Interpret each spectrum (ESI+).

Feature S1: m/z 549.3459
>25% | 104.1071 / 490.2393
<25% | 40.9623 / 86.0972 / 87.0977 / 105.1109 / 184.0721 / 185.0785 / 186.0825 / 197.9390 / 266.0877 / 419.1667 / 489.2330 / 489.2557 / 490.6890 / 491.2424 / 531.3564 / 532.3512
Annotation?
Fragments with one fitting formula: 104.1071 C5H14NO+, 86.0972 C5H12N+. Often a marker: 104.1071 (choline); isomers are possible. Elutes at 731 s.

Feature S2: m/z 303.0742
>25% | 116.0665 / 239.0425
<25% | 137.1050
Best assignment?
Ion formula probably C13H16KN2O4+. Another ion of the same compound would help confirm this. Elutes at 737 s.

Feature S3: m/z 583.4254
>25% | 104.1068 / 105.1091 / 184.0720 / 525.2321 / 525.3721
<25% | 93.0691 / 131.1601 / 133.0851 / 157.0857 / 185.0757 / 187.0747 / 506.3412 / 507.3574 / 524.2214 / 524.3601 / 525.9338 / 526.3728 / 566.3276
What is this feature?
Fragments with one fitting formula: 104.1068 C5H14NO+, 93.0691 C7H9+. Often a marker: 104.1068 (choline); isomers are possible. Elutes at 742 s.

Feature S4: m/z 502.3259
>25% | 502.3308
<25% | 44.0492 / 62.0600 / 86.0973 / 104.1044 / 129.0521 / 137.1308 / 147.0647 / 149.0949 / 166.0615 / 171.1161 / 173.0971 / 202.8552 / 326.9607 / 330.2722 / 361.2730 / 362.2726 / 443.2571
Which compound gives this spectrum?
Fragments with one fitting formula: 171.1161 C13H15+, 62.0600 C2H8NO+, 44.0492 C2H6N+. Elutes at 742 s.

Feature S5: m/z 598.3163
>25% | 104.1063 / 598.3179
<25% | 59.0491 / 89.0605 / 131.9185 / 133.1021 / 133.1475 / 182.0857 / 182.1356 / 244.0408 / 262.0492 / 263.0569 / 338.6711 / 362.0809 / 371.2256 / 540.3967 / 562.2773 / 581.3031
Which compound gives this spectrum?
Fragments with one fitting formula: 104.1063 C5H14NO+, 89.0605 C4H9O2+, 59.0491 C3H7O+. Often a marker: 104.1063 (choline), 89.0605 (polyethylene glycol unit); isomers are possible. Elutes at 747 s.

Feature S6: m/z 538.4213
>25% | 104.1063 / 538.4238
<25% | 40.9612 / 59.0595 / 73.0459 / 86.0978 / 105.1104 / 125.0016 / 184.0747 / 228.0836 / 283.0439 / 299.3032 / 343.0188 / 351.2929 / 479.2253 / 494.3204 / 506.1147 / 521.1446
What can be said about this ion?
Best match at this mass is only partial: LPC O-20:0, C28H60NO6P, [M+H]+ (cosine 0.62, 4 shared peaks). Fragments with one fitting formula: 104.1063 C5H14NO+, 59.0595 C2H7N2+. Often a marker: 104.1063 (choline); isomers are possible. Elutes at 748 s.

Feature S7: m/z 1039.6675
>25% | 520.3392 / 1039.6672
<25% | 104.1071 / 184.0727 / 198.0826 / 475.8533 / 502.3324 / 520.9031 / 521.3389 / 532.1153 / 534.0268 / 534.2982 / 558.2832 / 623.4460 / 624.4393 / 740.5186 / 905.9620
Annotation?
The ion is C52H101N2O14P2+. Another ion of the same compound would help confirm this. Elutes at 750 s.

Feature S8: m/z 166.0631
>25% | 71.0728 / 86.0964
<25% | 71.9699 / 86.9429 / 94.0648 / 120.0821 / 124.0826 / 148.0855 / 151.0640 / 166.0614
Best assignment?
Ion formula probably C5H13NO3P+. Another ion of the same compound would help confirm this. Elutes at 752 s.

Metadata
Species: Homo sapiens
Mass spectrometer: 6545 Q-TOF LC/MS
Study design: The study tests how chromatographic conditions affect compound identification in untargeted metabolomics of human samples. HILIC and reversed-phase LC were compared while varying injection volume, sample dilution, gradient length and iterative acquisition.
Dose: 10 uL injection
Study: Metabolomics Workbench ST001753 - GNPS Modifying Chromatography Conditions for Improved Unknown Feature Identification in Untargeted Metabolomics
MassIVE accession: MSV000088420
